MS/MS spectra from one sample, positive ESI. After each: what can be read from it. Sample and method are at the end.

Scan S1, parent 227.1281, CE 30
# S (> 33 %)
109.065 [C7H9O+],121.102 [C9H13+],123.081 [C8H11O+],149.024,149.096 [C10H13O+ (loss of C2H6O3)],169.086 [C9H13O3+ (loss of C3H6O)]
# M (8–33 %)
69.071 [C5H9+],71.050 [C4H7O+],95.086 [C7H11+],102.128,107.086 [C8H11+],109.102 [C8H13+],111.045 [C6H7O2+],113.060 [C6H9O2+],123.832,167.071 [C9H11O3+ (loss of C3H8O)],170.101,173.095,184.103
Call: Ion formula probably C12H19O4+. The spectrum may be mixed. Retention 205 s.

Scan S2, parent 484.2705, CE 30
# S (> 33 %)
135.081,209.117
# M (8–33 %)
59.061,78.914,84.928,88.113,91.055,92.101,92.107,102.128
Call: Composition C28H38NO6+; not identified further. This scan alone may not settle the call. Retention 205 s.

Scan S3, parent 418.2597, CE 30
# S (> 33 %)
88.113,135.081 [C9H11O+],191.107 [C12H15O2+],209.118 [C12H17O3+]
# M (8–33 %)
62.932,117.055 [C5H9O3+],173.025,219.266,366.180
Call: Composition C24H36NO5+; not identified further. Class: Benzene and substituted derivatives. This scan alone may not settle the call. The spectrum may be mixed. Retention 205 s.

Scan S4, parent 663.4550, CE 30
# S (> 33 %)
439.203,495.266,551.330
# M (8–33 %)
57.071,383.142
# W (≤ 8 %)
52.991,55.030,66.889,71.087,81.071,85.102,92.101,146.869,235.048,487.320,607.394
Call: Composition C42H64O4P+; not identified further. This scan alone may not settle the call. Retention 206 s.

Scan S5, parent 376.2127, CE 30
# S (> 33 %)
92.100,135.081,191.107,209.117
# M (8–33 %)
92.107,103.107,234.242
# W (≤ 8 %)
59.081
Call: Composition C21H30NO5+; not identified further. This ion alone may not settle the call. Retention 206 s.

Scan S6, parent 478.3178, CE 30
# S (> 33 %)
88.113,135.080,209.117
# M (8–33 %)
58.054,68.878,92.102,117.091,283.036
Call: Ion formula probably C27H44NO6+. The spectrum may be mixed. Retention 206 s.

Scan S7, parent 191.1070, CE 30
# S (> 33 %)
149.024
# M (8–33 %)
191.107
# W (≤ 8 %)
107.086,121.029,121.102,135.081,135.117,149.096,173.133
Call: Composition C12H15O2+; not identified further. This ion alone may not settle the call. Much of the strong signal is not assigned to this ion. The spectrum may be mixed. Retention 207 s.

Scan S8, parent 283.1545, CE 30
# S (> 33 %)
80.007,97.065 [C6H9O+],111.081 [C7H11O+],123.081 [C8H11O+],139.075 [C8H11O2+],143.085,197.225,200.205,228.873
Call: Ion formula probably C15H23O5+. The spectrum may be mixed. Retention 207 s.
Chance of each structure for C15H22O5 [M+H]+: C=C1C2OC3C=C(C)C(O)CC3(CO)C1(C)C(O)C2O 0.14 | bis(prop-2-enyl) 4-acetylheptanedioate, C=CCOC(=O)CCC(CCC(=O)OCC=C)C(C)=O 0.06 | none of these 0.80

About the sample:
Source: Homo sapiens
MS platform: Thermo Q Exactive Orbitrap
Run details: material: melanoma cells; strain: A375; method: positive ion mode, C18 reversed phase; extract: methanol; chromatography: Reversed phase; Phenomenex Kinetex C18 (30 x 2.1mm,1.7 um)
Dataset: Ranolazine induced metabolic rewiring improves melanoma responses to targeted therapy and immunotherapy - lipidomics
